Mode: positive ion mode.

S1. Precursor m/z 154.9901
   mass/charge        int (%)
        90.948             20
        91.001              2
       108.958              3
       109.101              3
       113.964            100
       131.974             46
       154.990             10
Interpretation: Probably not a sample metabolite as such: iron adduct ion, FeC4H7N2O+. RT 5.0 min.

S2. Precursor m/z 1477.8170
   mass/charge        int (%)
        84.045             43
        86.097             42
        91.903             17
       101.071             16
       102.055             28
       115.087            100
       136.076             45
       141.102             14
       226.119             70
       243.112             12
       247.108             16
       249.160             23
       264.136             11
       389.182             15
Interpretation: Likely formula C73H112N12O20 ([M+H]+, ion C73H113N12O20+). Likely class: Peptidomimetics. RT 5.0 min.
Ranked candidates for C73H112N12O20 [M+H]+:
  30% CCC(C)CCCCCCCCCCC(O)CC(=O)NC(CCC(=O)O)C(=O)NC(CCCN)C(=O)NC1Cc2ccc(cc2)OC(=O)C(C(C)CC)NC(=O)C(Cc2ccc(O)cc2)NC(=O)C(CCC(N)=O)NC(=O)C2CCCN2C(=O)C(C)NC(=O)C(CCC(=O)O)NC(=O)C(C(C)O)NC1=O
  7% CCCCCCCCCCCCCCC(O)CC(=O)NC(CCC(=O)O)C(=O)NC(CCCN)C(=O)NC1Cc2ccc(cc2)OC(=O)C(C(C)CC)NC(=O)C(Cc2ccc(O)cc2)NC(=O)C(CCC(N)=O)NC(=O)C2CCCN2C(=O)C(C)NC(=O)C(CCC(=O)O)NC(=O)C(C(C)O)NC1=O
  6% SNA-60-367-4, CCC1NC(=O)C(CCC(=O)O)NC(=O)C(C(C)O)NC(=O)C(NC(=O)C(CCCN)NC(=O)C(CCC(=O)O)NC(=O)CC(O)CCCCCCCCCCC(C)C)Cc2ccc(cc2)OC(=O)C(C(C)CC)NC(=O)C(Cc2ccc(O)cc2)NC(=O)C(CCC(N)=O)NC(=O)C2CCCN2C1=O
  5% CCC(C)C1NC(=O)C(Cc2ccc(O)cc2)NC(=O)C(CCC(N)=O)NC(=O)C2CCCN2C(=O)C(C)NC(=O)C(CCC(=O)O)NC(=O)C(C(C)O)NC(=O)C(NC(=O)C(CCCN)NC(=O)C(CCC(=O)O)NC(=O)CC(O)CCCCCCCCCCCC(C)C)Cc2ccc(cc2)OC1=O (in silico)
  52% not listed
Peak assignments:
  249.160: C14H21N2O2+
  247.108: C13H15N2O3+
  226.119: C10H16N3O3+
  141.102: C7H13N2O+
  136.076: C8H10NO+
  115.087: C5H11N2O+
  102.055: C4H8NO2+
  101.071: C4H9N2O+
  86.097: C5H12N+
  84.045: C4H6NO+

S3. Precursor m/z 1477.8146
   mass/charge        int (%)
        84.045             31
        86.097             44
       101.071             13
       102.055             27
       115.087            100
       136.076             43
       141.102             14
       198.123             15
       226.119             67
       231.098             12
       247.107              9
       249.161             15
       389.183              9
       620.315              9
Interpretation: Likely formula C73H112N12O20 ([M+H]+, ion C73H113N12O20+). Likely class: Peptidomimetics. RT 5.0 min.
Ranked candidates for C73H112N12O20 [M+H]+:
  30% CCC(C)CCCCCCCCCCC(O)CC(=O)NC(CCC(=O)O)C(=O)NC(CCCN)C(=O)NC1Cc2ccc(cc2)OC(=O)C(C(C)CC)NC(=O)C(Cc2ccc(O)cc2)NC(=O)C(CCC(N)=O)NC(=O)C2CCCN2C(=O)C(C)NC(=O)C(CCC(=O)O)NC(=O)C(C(C)O)NC1=O
  7% CCCCCCCCCCCCCCC(O)CC(=O)NC(CCC(=O)O)C(=O)NC(CCCN)C(=O)NC1Cc2ccc(cc2)OC(=O)C(C(C)CC)NC(=O)C(Cc2ccc(O)cc2)NC(=O)C(CCC(N)=O)NC(=O)C2CCCN2C(=O)C(C)NC(=O)C(CCC(=O)O)NC(=O)C(C(C)O)NC1=O
  6% SNA-60-367-4, CCC1NC(=O)C(CCC(=O)O)NC(=O)C(C(C)O)NC(=O)C(NC(=O)C(CCCN)NC(=O)C(CCC(=O)O)NC(=O)CC(O)CCCCCCCCCCC(C)C)Cc2ccc(cc2)OC(=O)C(C(C)CC)NC(=O)C(Cc2ccc(O)cc2)NC(=O)C(CCC(N)=O)NC(=O)C2CCCN2C1=O
  5% CCC(C)C1NC(=O)C(Cc2ccc(O)cc2)NC(=O)C(CCC(N)=O)NC(=O)C2CCCN2C(=O)C(C)NC(=O)C(CCC(=O)O)NC(=O)C(C(C)O)NC(=O)C(NC(=O)C(CCCN)NC(=O)C(CCC(=O)O)NC(=O)CC(O)CCCCCCCCCCCC(C)C)Cc2ccc(cc2)OC1=O (in silico)
  52% not listed
Peak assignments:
  249.161: C14H21N2O2+
  247.107: C13H15N2O3+
  226.119: C10H16N3O3+
  198.123: C9H16N3O2+
  141.102: C7H13N2O+
  136.076: C8H10NO+
  115.087: C5H11N2O+
  102.055: C4H8NO2+
  101.071: C4H9N2O+
  86.097: C5H12N+
  84.045: C4H6NO+

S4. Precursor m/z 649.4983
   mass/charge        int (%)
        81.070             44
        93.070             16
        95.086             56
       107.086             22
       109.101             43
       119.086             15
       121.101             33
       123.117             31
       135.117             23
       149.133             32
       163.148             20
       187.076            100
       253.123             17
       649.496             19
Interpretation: Tentatively menaquinone-7, CC(C)=CCCC(C)=CCCC(C)=CCCC(C)=CCCC(C)=CCCC(C)=CCCC(C)=CCC1=C(C)C(=O)c2ccccc2C1=O or a related isomer (C46H64O2, [M+H]+). Likely class: Prenol lipids. RT 5.3 min.
Ranked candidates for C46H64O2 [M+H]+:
  42% menaquinone-7, CC(C)=CCCC(C)=CCCC(C)=CCCC(C)=CCCC(C)=CCCC(C)=CCCC(C)=CCC1=C(C)C(=O)c2ccccc2C1=O
  5% CC=C(CCC=C(C)CCC=C(C)CCC=C(C)CCC=C(C)CCC=C(C)CCC=C(C)C)CC1=C(C)C(=O)c2ccccc2C1=O
  5% CC(C)=CCCC(C)=CCCC(C)=CCCC(C)=CC(CC=C(C)CCC=C(C)CCC=C(C)C)C1=C(C)C(=O)c2ccccc2C1=O
  48% not listed
Peak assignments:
  649.496: C46H65O2+ precursor
  253.123: C17H17O2+
  187.076: C12H11O2+
  163.148: C12H19+
  149.133: C11H17+
  135.117: C10H15+
  123.117: C9H15+
  121.101: C9H13+
  119.086: C9H11+
  109.101: C8H13+
  107.086: C8H11+
  95.086: C7H11+
  93.070: C7H9+
  81.070: C6H9+

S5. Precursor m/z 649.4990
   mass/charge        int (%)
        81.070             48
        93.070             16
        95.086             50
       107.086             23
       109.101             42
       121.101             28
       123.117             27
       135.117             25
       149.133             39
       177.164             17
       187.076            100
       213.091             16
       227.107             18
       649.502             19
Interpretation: Tentatively menaquinone-7, CC(C)=CCCC(C)=CCCC(C)=CCCC(C)=CCCC(C)=CCCC(C)=CCCC(C)=CCC1=C(C)C(=O)c2ccccc2C1=O or a related isomer (C46H64O2, [M+H]+). Likely class: Prenol lipids. RT 5.4 min.
Ranked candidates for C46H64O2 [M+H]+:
  42% menaquinone-7, CC(C)=CCCC(C)=CCCC(C)=CCCC(C)=CCCC(C)=CCCC(C)=CCCC(C)=CCC1=C(C)C(=O)c2ccccc2C1=O
  5% CC=C(CCC=C(C)CCC=C(C)CCC=C(C)CCC=C(C)CCC=C(C)CCC=C(C)C)CC1=C(C)C(=O)c2ccccc2C1=O
  5% CC(C)=CCCC(C)=CCCC(C)=CCCC(C)=CC(CC=C(C)CCC=C(C)CCC=C(C)C)C1=C(C)C(=O)c2ccccc2C1=O
  48% not listed
Peak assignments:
  649.502: C46H65O2+ precursor
  227.107: C15H15O2+
  213.091: C14H13O2+
  187.076: C12H11O2+
  177.164: C13H21+
  149.133: C11H17+
  135.117: C10H15+
  123.117: C9H15+
  121.101: C9H13+
  109.101: C8H13+
  107.086: C8H11+
  95.086: C7H11+
  93.070: C7H9+
  81.070: C6H9+

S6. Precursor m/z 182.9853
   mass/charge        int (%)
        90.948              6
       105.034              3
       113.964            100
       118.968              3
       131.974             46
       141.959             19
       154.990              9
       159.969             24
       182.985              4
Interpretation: Reads as inorganic or metal-containing ion. RT 5.4 min.

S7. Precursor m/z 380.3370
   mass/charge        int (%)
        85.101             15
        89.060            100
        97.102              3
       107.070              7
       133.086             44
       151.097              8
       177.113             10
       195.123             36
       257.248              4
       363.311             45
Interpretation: [M+NH4]+ of C20H42O5; probably 3,6,9,12-Tetraoxatetracosan-1-ol, CCCCCCCCCCCCOCCOCCOCCOCCO or a near isomer. Likely class: Organooxygen compounds. RT 5.5 min.
Ranked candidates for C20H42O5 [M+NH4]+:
  83% 3,6,9,12-Tetraoxatetracosan-1-ol, CCCCCCCCCCCCOCCOCCOCCOCCO
  6% 2-[2-[2-[2-(3-methylundecoxy)ethoxy]ethoxy]ethoxy]ethanol, CCCCCCCCC(C)CCOCCOCCOCCOCCO
  11% not listed
Peak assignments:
  363.311: C20H43O5+ (loss of NH3)
  195.123: C8H19O5+
  151.097: C6H15O4+
  107.070: C4H11O3+
  85.101: C6H13+

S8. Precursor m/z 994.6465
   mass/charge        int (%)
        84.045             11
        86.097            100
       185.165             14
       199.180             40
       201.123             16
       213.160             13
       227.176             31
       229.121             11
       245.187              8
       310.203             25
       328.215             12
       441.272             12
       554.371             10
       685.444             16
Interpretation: Likely formula C50H87N7O13 ([M+H]+, ion C50H88N7O13+). Likely class: Peptidomimetics. RT 5.5 min.
Ranked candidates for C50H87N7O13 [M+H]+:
  24% CCCCCCCCCC1CC(=O)NC(CCC(=O)O)C(=O)NC(CC(C)C)C(=O)NC(CC(C)C)C(=O)NC(C(C)C)C(=O)NC(CC(=O)O)C(=O)NC(CC(C)C)C(=O)NC(CC(C)C)C(=O)O1
  20% Lipopeptide NO, CC(C)CCCCCCC1CC(=O)NC(CCC(=O)O)C(=O)NC(CC(C)C)C(=O)NC(CC(C)C)C(=O)NC(C(C)C)C(=O)NC(CC(=O)O)C(=O)NC(CC(C)C)C(=O)NC(CC(C)C)C(=O)O1
  56% not listed
Peak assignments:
  685.444: C39H61N2O8+
  441.272: C21H37N4O6+
  310.203: C18H24N5+
  245.187: C12H25N2O3+
  229.121: C11H13N6+
  227.176: C12H23N2O2+
  213.160: C11H21N2O2+
  201.123: C9H17N2O3+
  199.180: C11H23N2O+
  185.165: C10H21N2O+
  86.097: C5H12N+
  84.045: C4H6NO+

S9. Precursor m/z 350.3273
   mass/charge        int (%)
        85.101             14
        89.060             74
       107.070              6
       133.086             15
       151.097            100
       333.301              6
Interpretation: Tentatively 2-[2-(2-tridecoxyethoxy)ethoxy]ethanol, CCCCCCCCCCCCCOCCOCCOCCO or a related isomer (C19H40O4, [M+NH4]+). Likely class: Organooxygen compounds. RT 5.6 min.
Ranked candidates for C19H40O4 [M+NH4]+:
  57% 2-[2-(2-tridecoxyethoxy)ethoxy]ethanol, CCCCCCCCCCCCCOCCOCCOCCO
  43% not listed
Peak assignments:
  333.301: C19H41O4+ (loss of NH3)
  151.097: C6H15O4+
  107.070: C4H11O3+
  85.101: C6H13+

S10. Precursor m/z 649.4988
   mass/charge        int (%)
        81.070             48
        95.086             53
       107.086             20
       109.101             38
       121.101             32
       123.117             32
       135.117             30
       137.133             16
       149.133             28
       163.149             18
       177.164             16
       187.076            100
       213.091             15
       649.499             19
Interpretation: Tentatively menaquinone-7, CC(C)=CCCC(C)=CCCC(C)=CCCC(C)=CCCC(C)=CCCC(C)=CCCC(C)=CCC1=C(C)C(=O)c2ccccc2C1=O or a related isomer (C46H64O2, [M+H]+). Likely class: Prenol lipids. RT 5.6 min.
Ranked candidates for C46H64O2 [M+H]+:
  42% menaquinone-7, CC(C)=CCCC(C)=CCCC(C)=CCCC(C)=CCCC(C)=CCCC(C)=CCCC(C)=CCC1=C(C)C(=O)c2ccccc2C1=O
  5% CC=C(CCC=C(C)CCC=C(C)CCC=C(C)CCC=C(C)CCC=C(C)CCC=C(C)C)CC1=C(C)C(=O)c2ccccc2C1=O
  5% CC(C)=CCCC(C)=CCCC(C)=CCCC(C)=CC(CC=C(C)CCC=C(C)CCC=C(C)C)C1=C(C)C(=O)c2ccccc2C1=O
  48% not listed
Peak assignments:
  649.499: C46H65O2+ precursor
  213.091: C14H13O2+
  187.076: C12H11O2+
  177.164: C13H21+
  163.149: C12H19+
  149.133: C11H17+
  137.133: C10H17+
  135.117: C10H15+
  123.117: C9H15+
  121.101: C9H13+
  109.101: C8H13+
  107.086: C8H11+
  95.086: C7H11+
  81.070: C6H9+

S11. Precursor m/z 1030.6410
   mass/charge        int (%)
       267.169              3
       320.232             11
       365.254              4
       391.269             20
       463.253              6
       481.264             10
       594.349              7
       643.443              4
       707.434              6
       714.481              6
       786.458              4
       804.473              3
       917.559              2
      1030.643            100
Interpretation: Likely formula C51H89N7O13 ([M+Na]+, ion C51H89N7NaO13+). RT 5.6 min.
Ranked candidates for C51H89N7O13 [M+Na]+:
  17% Surfactin A, CC(C)CCCCCCCC1CC(=O)NC(CCC(=O)O)C(=O)NC(CC(C)C)C(=O)NC(CC(C)C)C(=O)NC(C(C)C)C(=O)NC(CC(=O)O)C(=O)NC(CC(C)C)C(=O)NC(CC(C)C)C(=O)O1
  8% CCC(C)C1NC(=O)C(CC(C)C)NC(=O)C(CC(=O)O)NC(=O)C(C(C)C)NC(=O)C(CC(C)C)NC(=O)C(CC(C)C)NC(=O)C(CCC(=O)O)NC(=O)CC(CCCCCCCC(C)C)OC1=O
  8% CCC(C)CCCCCCC1CC(=O)NC(CCC(=O)O)C(=O)NC(CC(C)C)C(=O)NC(CC(C)C)C(=O)NC(C(C)C)C(=O)NC(CC(=O)O)C(=O)NC(CC(C)C)C(=O)NC(CC(C)C)C(=O)O1
  6% CCC(C)CCCCCCC1CC(=O)NC(CCC(=O)O)C(=O)NC(CC(C)C)C(=O)NC(CC(C)C)C(=O)NC(C(C)C)C(=O)NC(CC(=O)O)C(=O)NC(CC(C)C)C(=O)NC(C(C)CC)C(=O)O1
  3% Gageostatin C, CCC(C)CC(C)CCCC=CC(=O)NC(CCC(=O)O)C(=O)NC(CC(C)C)C(=O)NC(CC(C)C)C(=O)NC(C(=O)NC(CC(=O)O)C(=O)NC(CC(C)C)C(=O)NC(CC(C)C)C(=O)O)C(C)C
  58% not listed
Peak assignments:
  1030.643: C51H89N7NaO13+ precursor
  320.232: C16H31N3NaO2+
  267.169: C12H24N2NaO3+

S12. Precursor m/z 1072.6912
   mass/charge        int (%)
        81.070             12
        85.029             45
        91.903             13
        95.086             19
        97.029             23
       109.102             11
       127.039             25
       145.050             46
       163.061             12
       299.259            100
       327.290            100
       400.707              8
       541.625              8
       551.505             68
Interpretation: Tentatively CCC(C)CCCCCCCCCC1CC(=O)NC(CC(=O)O)C(=O)NC(CC(C)C)C(=O)NC(CC(C)C)C(=O)NC(C(C)C)C(=O)NC(CCC(=O)O)C(=O)NC(CC(C)C)C(=O)NC(CC(C)C)C(=O)O1 or a related isomer (C54H95N7O13, [M+Na]+). Likely class: Peptidomimetics. A better scan would help confirm this. RT 5.6 min.
Peak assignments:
  327.290: C20H39O3+
  299.259: C18H35O3+
  127.039: C6H7O3+
  109.102: C8H13+
  97.029: C5H5O2+
  95.086: C7H11+
  85.029: C4H5O2+
  81.070: C6H9+

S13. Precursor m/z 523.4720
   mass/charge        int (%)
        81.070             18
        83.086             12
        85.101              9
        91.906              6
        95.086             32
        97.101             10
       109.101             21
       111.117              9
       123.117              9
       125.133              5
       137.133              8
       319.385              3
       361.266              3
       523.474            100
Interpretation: Best ion formula, uncertain: C33H63O4+. RT 5.6 min.
Peak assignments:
  523.474: C33H63O4+ precursor
  137.133: C10H17+
  125.133: C9H17+
  123.117: C9H15+
  111.117: C8H15+
  109.101: C8H13+
  97.101: C7H13+
  95.086: C7H11+
  85.101: C6H13+
  83.086: C6H11+
  81.070: C6H9+

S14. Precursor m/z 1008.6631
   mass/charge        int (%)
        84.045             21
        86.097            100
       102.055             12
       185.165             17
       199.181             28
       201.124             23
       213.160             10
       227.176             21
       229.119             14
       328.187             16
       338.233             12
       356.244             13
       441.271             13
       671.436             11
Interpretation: Likely formula C51H89N7O13 ([M+H]+, ion C51H90N7O13+). Likely class: Peptidomimetics. RT 5.7 min.
Ranked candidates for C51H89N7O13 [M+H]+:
  27% CC(C)CCCCCCCCC1CC(=O)NC(CCC(=O)O)C(=O)NC(CC(C)C)C(=O)NC(CC(C)C)C(=O)NC(C(C)C)C(=O)NC(CC(=O)O)C(=O)NC(CC(C)C)C(=O)NC(C(C)C)C(=O)O1
  5% CCCCCCCCCCCC1CC(=O)NC(CCC(=O)O)C(=O)NC(CC(C)C)C(=O)NC(CC(C)C)C(=O)NC(C(C)C)C(=O)NC(CC(=O)O)C(=O)NC(CC(C)C)C(=O)NC(C(C)C)C(=O)O1 (in silico)
  4% CCC(C)CCCCCCCC1CC(=O)NC(CCC(=O)O)C(=O)NC(CC(C)C)C(=O)NC(CC(C)C)C(=O)NC(C(C)C)C(=O)NC(CC(=O)O)C(=O)NC(CC(C)C)C(=O)NC(C(C)C)C(=O)O1
  64% not listed
Peak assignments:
  338.233: C19H32NO4+
  227.176: C12H23N2O2+
  213.160: C11H21N2O2+
  201.124: C9H17N2O3+
  199.181: C11H23N2O+
  185.165: C10H21N2O+
  102.055: C4H8NO2+
  86.097: C5H12N+
  84.045: C4H6NO+

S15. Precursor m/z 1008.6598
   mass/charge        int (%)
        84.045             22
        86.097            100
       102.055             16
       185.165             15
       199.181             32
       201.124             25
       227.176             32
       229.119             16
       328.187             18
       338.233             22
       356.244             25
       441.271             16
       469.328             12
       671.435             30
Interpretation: Likely formula C51H89N7O13 ([M+H]+, ion C51H90N7O13+). Likely class: Peptidomimetics. RT 5.7 min.
Ranked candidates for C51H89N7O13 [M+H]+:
  27% CC(C)CCCCCCCCC1CC(=O)NC(CCC(=O)O)C(=O)NC(CC(C)C)C(=O)NC(CC(C)C)C(=O)NC(C(C)C)C(=O)NC(CC(=O)O)C(=O)NC(CC(C)C)C(=O)NC(C(C)C)C(=O)O1
  5% CCCCCCCCCCCC1CC(=O)NC(CCC(=O)O)C(=O)NC(CC(C)C)C(=O)NC(CC(C)C)C(=O)NC(C(C)C)C(=O)NC(CC(=O)O)C(=O)NC(CC(C)C)C(=O)NC(C(C)C)C(=O)O1 (in silico)
  4% CCC(C)CCCCCCCC1CC(=O)NC(CCC(=O)O)C(=O)NC(CC(C)C)C(=O)NC(CC(C)C)C(=O)NC(C(C)C)C(=O)NC(CC(=O)O)C(=O)NC(CC(C)C)C(=O)NC(C(C)C)C(=O)O1
  64% not listed
Peak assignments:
  229.119: C10H17N2O4+
  227.176: C12H23N2O2+
  201.124: C9H17N2O3+
  199.181: C11H23N2O+
  185.165: C10H21N2O+
  102.055: C4H8NO2+
  86.097: C5H12N+
  84.045: C4H6NO+

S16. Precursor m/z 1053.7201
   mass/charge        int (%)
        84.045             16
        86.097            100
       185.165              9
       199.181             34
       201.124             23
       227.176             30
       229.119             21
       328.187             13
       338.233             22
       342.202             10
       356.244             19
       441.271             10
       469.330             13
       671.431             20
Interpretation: Tentatively CCCCCCCCCCCCCC1CC(=O)NC(CCC(=O)O)C(=O)NC(C(C)C)C(=O)NC(CC(C)C)C(=O)NC(C(C)C)C(=O)NC(CC(=O)O)C(=O)NC(CC(C)C)C(=O)NC(CC(C)C)C(=O)O1 or a related isomer (C53H93N7O13, [M+NH4]+). Likely class: Peptidomimetics. RT 5.7 min.
Peak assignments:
  342.202: C16H28N3O5+
  227.176: C12H23N2O2+
  201.124: C9H17N2O3+
  199.181: C11H23N2O+
  185.165: C10H21N2O+
  86.097: C5H12N+
  84.045: C4H6NO+

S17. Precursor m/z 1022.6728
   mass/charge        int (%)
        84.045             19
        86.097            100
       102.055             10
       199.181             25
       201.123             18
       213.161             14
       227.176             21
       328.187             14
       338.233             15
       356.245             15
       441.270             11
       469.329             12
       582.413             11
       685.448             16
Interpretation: Likely formula C52H91N7O13 ([M+H]+, ion C52H92N7O13+). Likely class: Peptidomimetics. RT 5.7 min.
Ranked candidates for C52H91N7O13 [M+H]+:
  30% Surfactin B, CC(C)CCCCCCCCC1CC(=O)NC(CCC(=O)O)C(=O)NC(CC(C)C)C(=O)NC(CC(C)C)C(=O)NC(C(C)C)C(=O)NC(CC(=O)O)C(=O)NC(CC(C)C)C(=O)NC(CC(C)C)C(=O)O1
  17% CCC(C)CCCCCCCC1CC(=O)NC(CCC(=O)O)C(=O)NC(CC(C)C)C(=O)NC(CC(C)C)C(=O)NC(C(C)C)C(=O)NC(CC(=O)O)C(=O)NC(CC(C)C)C(=O)NC(CC(C)C)C(=O)O1
  16% CCC(C)C1NC(=O)C(CC(C)C)NC(=O)C(CC(=O)O)NC(=O)C(C(C)C)NC(=O)C(CC(C)C)NC(=O)C(CC(C)C)NC(=O)C(CCC(=O)O)NC(=O)CC(CCCCCCCCC(C)C)OC1=O
  9% Surfactin, CCCCCCCCCCCC1CC(=O)NC(CCC(=O)O)C(=O)NC(CC(C)C)C(=O)NC(CC(C)C)C(=O)NC(C(C)C)C(=O)NC(CC(=O)O)C(=O)NC(CC(C)C)C(=O)NC(CC(C)C)C(=O)O1
  28% not listed
Peak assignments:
  338.233: C19H32NO4+
  227.176: C12H23N2O2+
  213.161: C11H21N2O2+
  201.123: C9H17N2O3+
  199.181: C11H23N2O+
  102.055: C4H8NO2+
  86.097: C5H12N+
  84.045: C4H6NO+

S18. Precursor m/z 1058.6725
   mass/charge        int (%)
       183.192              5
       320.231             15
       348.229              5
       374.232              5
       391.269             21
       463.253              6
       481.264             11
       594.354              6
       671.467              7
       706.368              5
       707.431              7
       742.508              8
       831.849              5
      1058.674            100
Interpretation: Likely formula C53H93N7O13 ([M+Na]+, ion C53H93N7NaO13+). Likely class: Peptidomimetics. RT 5.7 min.
Ranked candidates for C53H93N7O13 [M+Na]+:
  18% Surfactin C, CC(C)CCCCCCCCCC1CC(O)=NC(CCC(=O)O)C(O)=NC(CC(C)C)C(O)=NC(CC(C)C)C(O)=NC(C(C)C)C(O)=NC(CC(=O)O)C(O)=NC(CC(C)C)C(O)=NC(CC(C)C)C(=O)O1
  10% CC(C)CCCCCCCCCCC1OC(=O)C(CC(C)C)NC(=O)C(CC(C)C)NC(=O)C(CC(=O)O)NC(=O)C(C(C)C)NC(=O)C(CC(C)C)NC(=O)C(CC(C)C)NC(=O)C(CCC(=O)O)NC1=O
  7% CCCCCCCCCCCCC1CC(=O)NC(CCC(=O)O)C(=O)NC(CC(C)C)C(=O)NC(CC(C)C)C(=O)NC(C(C)C)C(=O)NC(CC(=O)O)C(=O)NC(CC(C)C)C(=O)NC(CC(C)C)C(=O)O1
  6% CCC(C)CCCCCCCCC1CC(O)=NC(CCC(=O)O)C(O)=NC(CC(C)C)C(O)=NC(CC(C)C)C(O)=NC(C(C)C)C(O)=NC(CC(=O)O)C(O)=NC(CC(C)C)C(O)=NC(CC(C)C)C(=O)O1
  5% CCC(C)CCCCCCCCC1CC(=O)NC(CCC(=O)O)C(=O)NC(CC(C)C)C(=O)NC(CC(C)C)C(=O)NC(C(C)C)C(=O)NC(CC(=O)O)C(=O)NC(CC(C)C)C(=O)NC(C(C)CC)C(=O)O1
  54% not listed
Peak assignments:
  1058.674: C53H93N7NaO13+ precursor
  706.368: C34H52N5O11+
  320.231: C16H31N3NaO2+

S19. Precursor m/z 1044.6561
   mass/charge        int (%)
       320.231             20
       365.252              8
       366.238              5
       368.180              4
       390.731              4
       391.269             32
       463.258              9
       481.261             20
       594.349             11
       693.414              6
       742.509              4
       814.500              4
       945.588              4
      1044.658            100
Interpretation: Likely formula C52H91N7O13 ([M+Na]+, ion C52H91N7NaO13+). Likely class: Peptidomimetics. RT 5.8 min.
Ranked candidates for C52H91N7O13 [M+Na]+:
  30% CC(C)CCCCCCCCCC1CC(=O)NC(CCC(=O)O)C(=O)NC(CC(C)C)C(=O)NC(CC(C)C)C(=O)NC(C(C)C)C(=O)NC(CC(=O)O)C(=O)NC(CC(C)C)C(=O)NC(C(C)C)C(=O)O1
  11% CCC(C)CCCCCCCCC1CC(=O)NC(CCC(=O)O)C(=O)NC(CC(C)C)C(=O)NC(CC(C)C)C(=O)NC(C(C)C)C(=O)NC(CC(=O)O)C(=O)NC(CC(C)C)C(=O)NC(C(C)C)C(=O)O1
  59% not listed
Peak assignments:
  1044.658: C52H91N7NaO13+ precursor
  814.500: C43H68N5O10+
  320.231: C16H31N3NaO2+

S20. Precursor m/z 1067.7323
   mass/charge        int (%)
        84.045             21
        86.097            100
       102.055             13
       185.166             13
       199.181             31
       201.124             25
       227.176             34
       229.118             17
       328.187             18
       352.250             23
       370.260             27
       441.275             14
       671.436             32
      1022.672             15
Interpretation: Likely formula C54H95N7O13 ([M+NH4]+, ion C54H99N8O13+). Likely class: Peptidomimetics. RT 5.8 min.
Ranked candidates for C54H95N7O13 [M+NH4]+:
  10% Surfactin D, CC(C)CCCCCCCCCCC1CC(=O)NC(CCC(=O)O)C(=O)NC(CC(C)C)C(=O)NC(CC(C)C)C(=O)NC(C(C)C)C(=O)NC(CC(=O)O)C(=O)NC(CC(C)C)C(=O)NC(CC(C)C)C(=O)O1
  90% not listed
Peak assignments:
  1022.672: C52H92N7O13+ (loss of C2H7N)
  352.250: C21H30N5+
  328.187: C15H26N3O5+
  229.118: C10H17N2O4+
  227.176: C12H23N2O2+
  201.124: C9H17N2O3+
  199.181: C11H23N2O+
  102.055: C4H8NO2+
  86.097: C5H12N+
  84.045: C4H6NO+

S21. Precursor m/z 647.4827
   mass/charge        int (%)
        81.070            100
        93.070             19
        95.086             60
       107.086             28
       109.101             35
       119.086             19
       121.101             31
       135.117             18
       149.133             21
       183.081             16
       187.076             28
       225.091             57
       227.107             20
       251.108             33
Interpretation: Best ion formula, uncertain: C46H63O2+. RT 5.8 min.
Peak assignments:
  251.108: C17H15O2+
  227.107: C15H15O2+
  225.091: C15H13O2+
  187.076: C12H11O2+
  183.081: C13H11O+
  149.133: C11H17+
  135.117: C10H15+
  121.101: C9H13+
  119.086: C9H11+
  109.101: C8H13+
  107.086: C8H11+
  95.086: C7H11+
  93.070: C7H9+
  81.070: C6H9+

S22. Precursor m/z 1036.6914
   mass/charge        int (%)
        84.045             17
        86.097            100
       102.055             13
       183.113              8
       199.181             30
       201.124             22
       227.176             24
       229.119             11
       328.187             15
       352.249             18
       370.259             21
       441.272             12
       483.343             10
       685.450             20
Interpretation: Likely formula C53H93N7O13 ([M+H]+, ion C53H94N7O13+). Likely class: Peptidomimetics. RT 5.8 min.
Ranked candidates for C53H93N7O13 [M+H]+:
  30% Surfactin C, CC(C)CCCCCCCCCC1CC(O)=NC(CCC(=O)O)C(O)=NC(CC(C)C)C(O)=NC(CC(C)C)C(O)=NC(C(C)C)C(O)=NC(CC(=O)O)C(O)=NC(CC(C)C)C(O)=NC(CC(C)C)C(=O)O1
  15% CCCCCCCCCCCCC1CC(=O)NC(CCC(=O)O)C(=O)NC(CC(C)C)C(=O)NC(CC(C)C)C(=O)NC(C(C)C)C(=O)NC(CC(=O)O)C(=O)NC(CC(C)C)C(=O)NC(CC(C)C)C(=O)O1
  7% CC(C)CCCCCCCCCCC1OC(=O)C(CC(C)C)NC(=O)C(CC(C)C)NC(=O)C(CC(=O)O)NC(=O)C(C(C)C)NC(=O)C(CC(C)C)NC(=O)C(CC(C)C)NC(=O)C(CCC(=O)O)NC1=O
  6% CCC(C)CCCCCCCCC1CC(O)=NC(CCC(=O)O)C(O)=NC(CC(C)C)C(O)=NC(CC(C)C)C(O)=NC(C(C)C)C(O)=NC(CC(=O)O)C(O)=NC(CC(C)C)C(O)=NC(CC(C)C)C(=O)O1
  5% CCC(C)CCCCCCCCC1CC(=O)NC(CCC(=O)O)C(=O)NC(CC(C)C)C(=O)NC(CC(C)C)C(=O)NC(C(C)C)C(=O)NC(CC(=O)O)C(=O)NC(CC(C)C)C(=O)NC(C(C)CC)C(=O)O1
  37% not listed
Peak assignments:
  229.119: C10H17N2O4+
  227.176: C12H23N2O2+
  201.124: C9H17N2O3+
  199.181: C11H23N2O+
  183.113: C9H15N2O2+
  102.055: C4H8NO2+
  86.097: C5H12N+
  84.045: C4H6NO+

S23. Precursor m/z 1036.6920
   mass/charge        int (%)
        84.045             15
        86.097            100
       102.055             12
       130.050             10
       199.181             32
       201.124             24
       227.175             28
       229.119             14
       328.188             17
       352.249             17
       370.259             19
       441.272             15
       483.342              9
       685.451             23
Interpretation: Likely formula C53H93N7O13 ([M+H]+, ion C53H94N7O13+). Likely class: Peptidomimetics. RT 5.9 min.
Ranked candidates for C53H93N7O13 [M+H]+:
  30% Surfactin C, CC(C)CCCCCCCCCC1CC(O)=NC(CCC(=O)O)C(O)=NC(CC(C)C)C(O)=NC(CC(C)C)C(O)=NC(C(C)C)C(O)=NC(CC(=O)O)C(O)=NC(CC(C)C)C(O)=NC(CC(C)C)C(=O)O1
  15% CCCCCCCCCCCCC1CC(=O)NC(CCC(=O)O)C(=O)NC(CC(C)C)C(=O)NC(CC(C)C)C(=O)NC(C(C)C)C(=O)NC(CC(=O)O)C(=O)NC(CC(C)C)C(=O)NC(CC(C)C)C(=O)O1
  7% CC(C)CCCCCCCCCCC1OC(=O)C(CC(C)C)NC(=O)C(CC(C)C)NC(=O)C(CC(=O)O)NC(=O)C(C(C)C)NC(=O)C(CC(C)C)NC(=O)C(CC(C)C)NC(=O)C(CCC(=O)O)NC1=O
  6% CCC(C)CCCCCCCCC1CC(O)=NC(CCC(=O)O)C(O)=NC(CC(C)C)C(O)=NC(CC(C)C)C(O)=NC(C(C)C)C(O)=NC(CC(=O)O)C(O)=NC(CC(C)C)C(O)=NC(CC(C)C)C(=O)O1
  5% CCC(C)CCCCCCCCC1CC(=O)NC(CCC(=O)O)C(=O)NC(CC(C)C)C(=O)NC(CC(C)C)C(=O)NC(C(C)C)C(=O)NC(CC(=O)O)C(=O)NC(CC(C)C)C(=O)NC(C(C)CC)C(=O)O1
  37% not listed
Peak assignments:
  483.342: C26H47N2O6+
  370.259: C20H36NO5+
  227.175: C12H23N2O2+
  201.124: C9H17N2O3+
  199.181: C11H23N2O+
  130.050: C5H8NO3+
  102.055: C4H8NO2+
  86.097: C5H12N+
  84.045: C4H6NO+

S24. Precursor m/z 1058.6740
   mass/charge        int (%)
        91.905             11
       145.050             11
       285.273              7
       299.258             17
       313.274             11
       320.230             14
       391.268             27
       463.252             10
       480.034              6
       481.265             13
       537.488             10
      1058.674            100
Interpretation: Tentatively CC(C)CCCCCCCCCCC1OC(=O)C(CC(C)C)NC(=O)C(CC(C)C)NC(=O)C(CC(=O)O)NC(=O)C(C(C)C)NC(=O)C(CC(C)C)NC(=O)C(CC(C)C)NC(=O)C(CCC(=O)O)NC1=O or a related isomer (C53H93N7O13, [M+Na]+). RT 5.9 min.
Peak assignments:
  1058.674: C53H93N7NaO13+ precursor
  313.274: C19H37O3+
  299.258: C18H35O3+
  145.050: C6H9O4+

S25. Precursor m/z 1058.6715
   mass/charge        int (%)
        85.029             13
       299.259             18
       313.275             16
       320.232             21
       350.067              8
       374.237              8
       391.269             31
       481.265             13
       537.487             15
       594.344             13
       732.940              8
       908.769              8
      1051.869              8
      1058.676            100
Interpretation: Tentatively CC(C)CCCCCCCCCCC1OC(=O)C(CC(C)C)NC(=O)C(CC(C)C)NC(=O)C(CC(=O)O)NC(=O)C(C(C)C)NC(=O)C(CC(C)C)NC(=O)C(CC(C)C)NC(=O)C(CCC(=O)O)NC1=O or a related isomer (C53H93N7O13, [M+Na]+). Likely class: Peptidomimetics. RT 5.9 min.
Ranked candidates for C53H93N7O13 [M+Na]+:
  13% CC(C)CCCCCCCCCCC1OC(=O)C(CC(C)C)NC(=O)C(CC(C)C)NC(=O)C(CC(=O)O)NC(=O)C(C(C)C)NC(=O)C(CC(C)C)NC(=O)C(CC(C)C)NC(=O)C(CCC(=O)O)NC1=O
  6% Surfactin C, CC(C)CCCCCCCCCC1CC(O)=NC(CCC(=O)O)C(O)=NC(CC(C)C)C(O)=NC(CC(C)C)C(O)=NC(C(C)C)C(O)=NC(CC(=O)O)C(O)=NC(CC(C)C)C(O)=NC(CC(C)C)C(=O)O1
  3% CCCCCCCCCCCCC1CC(=O)NC(CCC(=O)O)C(=O)NC(CC(C)C)C(=O)NC(CC(C)C)C(=O)NC(C(C)C)C(=O)NC(CC(=O)O)C(=O)NC(CC(C)C)C(=O)NC(CC(C)C)C(=O)O1
  78% not listed
Peak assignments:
  1058.676: C53H93N7NaO13+ precursor
  320.232: C16H31N3NaO2+
  313.275: C19H37O3+
  299.259: C18H35O3+
  85.029: C4H5O2+

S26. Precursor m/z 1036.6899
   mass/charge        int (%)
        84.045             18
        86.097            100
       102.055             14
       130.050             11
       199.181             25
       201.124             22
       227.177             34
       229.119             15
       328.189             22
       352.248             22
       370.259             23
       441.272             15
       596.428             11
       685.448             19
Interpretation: Likely formula C53H93N7O13 ([M+H]+, ion C53H94N7O13+). Likely class: Peptidomimetics. RT 6.0 min.
Ranked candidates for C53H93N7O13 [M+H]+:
  30% Surfactin C, CC(C)CCCCCCCCCC1CC(O)=NC(CCC(=O)O)C(O)=NC(CC(C)C)C(O)=NC(CC(C)C)C(O)=NC(C(C)C)C(O)=NC(CC(=O)O)C(O)=NC(CC(C)C)C(O)=NC(CC(C)C)C(=O)O1
  15% CCCCCCCCCCCCC1CC(=O)NC(CCC(=O)O)C(=O)NC(CC(C)C)C(=O)NC(CC(C)C)C(=O)NC(C(C)C)C(=O)NC(CC(=O)O)C(=O)NC(CC(C)C)C(=O)NC(CC(C)C)C(=O)O1
  7% CC(C)CCCCCCCCCCC1OC(=O)C(CC(C)C)NC(=O)C(CC(C)C)NC(=O)C(CC(=O)O)NC(=O)C(C(C)C)NC(=O)C(CC(C)C)NC(=O)C(CC(C)C)NC(=O)C(CCC(=O)O)NC1=O
  6% CCC(C)CCCCCCCCC1CC(O)=NC(CCC(=O)O)C(O)=NC(CC(C)C)C(O)=NC(CC(C)C)C(O)=NC(C(C)C)C(O)=NC(CC(=O)O)C(O)=NC(CC(C)C)C(O)=NC(CC(C)C)C(=O)O1
  5% CCC(C)CCCCCCCCC1CC(=O)NC(CCC(=O)O)C(=O)NC(CC(C)C)C(=O)NC(CC(C)C)C(=O)NC(C(C)C)C(=O)NC(CC(=O)O)C(=O)NC(CC(C)C)C(=O)NC(C(C)CC)C(=O)O1
  37% not listed
Peak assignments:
  370.259: C20H36NO5+
  352.248: C20H34NO4+
  201.124: C9H17N2O3+
  199.181: C11H23N2O+
  130.050: C5H8NO3+
  102.055: C4H8NO2+
  86.097: C5H12N+
  84.045: C4H6NO+

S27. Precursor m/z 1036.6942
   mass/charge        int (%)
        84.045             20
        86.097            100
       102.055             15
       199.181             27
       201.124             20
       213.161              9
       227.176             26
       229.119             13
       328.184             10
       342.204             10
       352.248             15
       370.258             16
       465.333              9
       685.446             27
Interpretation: Likely formula C53H93N7O13 ([M+H]+, ion C53H94N7O13+). Likely class: Peptidomimetics. RT 6.0 min.
Ranked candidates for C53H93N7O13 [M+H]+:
  30% Surfactin C, CC(C)CCCCCCCCCC1CC(O)=NC(CCC(=O)O)C(O)=NC(CC(C)C)C(O)=NC(CC(C)C)C(O)=NC(C(C)C)C(O)=NC(CC(=O)O)C(O)=NC(CC(C)C)C(O)=NC(CC(C)C)C(=O)O1
  15% CCCCCCCCCCCCC1CC(=O)NC(CCC(=O)O)C(=O)NC(CC(C)C)C(=O)NC(CC(C)C)C(=O)NC(C(C)C)C(=O)NC(CC(=O)O)C(=O)NC(CC(C)C)C(=O)NC(CC(C)C)C(=O)O1
  7% CC(C)CCCCCCCCCCC1OC(=O)C(CC(C)C)NC(=O)C(CC(C)C)NC(=O)C(CC(=O)O)NC(=O)C(C(C)C)NC(=O)C(CC(C)C)NC(=O)C(CC(C)C)NC(=O)C(CCC(=O)O)NC1=O
  6% CCC(C)CCCCCCCCC1CC(O)=NC(CCC(=O)O)C(O)=NC(CC(C)C)C(O)=NC(CC(C)C)C(O)=NC(C(C)C)C(O)=NC(CC(=O)O)C(O)=NC(CC(C)C)C(O)=NC(CC(C)C)C(=O)O1
  5% CCC(C)CCCCCCCCC1CC(=O)NC(CCC(=O)O)C(=O)NC(CC(C)C)C(=O)NC(CC(C)C)C(=O)NC(C(C)C)C(=O)NC(CC(=O)O)C(=O)NC(CC(C)C)C(=O)NC(C(C)CC)C(=O)O1
  37% not listed
Peak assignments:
  227.176: C12H23N2O2+
  213.161: C11H21N2O2+
  201.124: C9H17N2O3+
  199.181: C11H23N2O+
  102.055: C4H8NO2+
  86.097: C5H12N+
  84.045: C4H6NO+

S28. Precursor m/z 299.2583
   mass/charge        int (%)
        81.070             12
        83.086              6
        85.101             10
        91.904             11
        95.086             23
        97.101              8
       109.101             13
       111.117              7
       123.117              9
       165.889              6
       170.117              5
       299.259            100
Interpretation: A weak lead: MG 15:0, C18H36O4, [M+H-H2O]+. RT 6.1 min.
Peak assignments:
  299.259: C18H35O3+ precursor
  123.117: C9H15+
  111.117: C8H15+
  109.101: C8H13+
  97.101: C7H13+
  95.086: C7H11+
  85.101: C6H13+
  83.086: C6H11+
  81.070: C6H9+

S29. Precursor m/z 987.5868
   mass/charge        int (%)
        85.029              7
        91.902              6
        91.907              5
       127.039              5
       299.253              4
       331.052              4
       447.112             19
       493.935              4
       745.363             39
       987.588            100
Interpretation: Low-mass fragments fit 127.039 C6H7O3+, 85.029 C4H5O2+. No formula scored well. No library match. RT 6.3 min.

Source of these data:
Source: Bacillus subtilis
Mass spectrometer: Q Exactive
Data set: Bacillus-Fungus interaction IV
Keywords: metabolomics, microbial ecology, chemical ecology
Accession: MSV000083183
